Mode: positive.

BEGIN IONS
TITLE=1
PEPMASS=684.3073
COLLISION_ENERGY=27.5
69.0342 6 C4H5O+
70.0657 11 C4H8N+
84.0449 51 C4H6NO+
85.0290 6 C4H5O2+
96.0449 20 C5H6NO+
97.0290 7 C5H5O2+
98.0605 10 C5H8NO+
126.0551 60 C6H8NO2+
138.0549 100 C7H8NO2+
144.0653 16 C6H10NO3+
168.0657 20 C8H10NO3+
186.0759 30 C8H12NO4+
204.0876 7 C8H14NO5+
418.2429 34
END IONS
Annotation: Best ion formula, uncertain: C29H50NO17+.

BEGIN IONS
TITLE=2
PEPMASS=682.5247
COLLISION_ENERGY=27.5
55.0550 42 C4H7+
67.0549 49 C5H7+
69.0705 44 C5H9+
79.0547 27 C6H7+
81.0705 100 C6H9+
83.0862 34 C6H11+
91.0549 39 C7H7+
95.0860 36 C7H11+
97.1014 36 C7H13+
105.0701 32 C8H9+
107.0862 32 C8H11+
273.1858 24 C18H25O2+
291.1961 59 C18H27O3+
339.2897 55 C21H39O3+
END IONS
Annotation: Best ion formula, uncertain: C39H72NO8+.

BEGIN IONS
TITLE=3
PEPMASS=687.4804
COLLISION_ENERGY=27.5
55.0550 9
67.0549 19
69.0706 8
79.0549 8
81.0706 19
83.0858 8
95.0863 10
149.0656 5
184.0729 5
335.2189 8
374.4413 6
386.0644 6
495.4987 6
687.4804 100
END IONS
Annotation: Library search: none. Formula: undetermined. Fragments with one fitting formula: 83.0858 C6H11+, 79.0549 C6H7+.

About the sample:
Study organism: Physcomitrium patens
MS platform: Q Exactive
Study: Reference metabolome of Physcomitrium patens, several tissues, redundant spectra removed
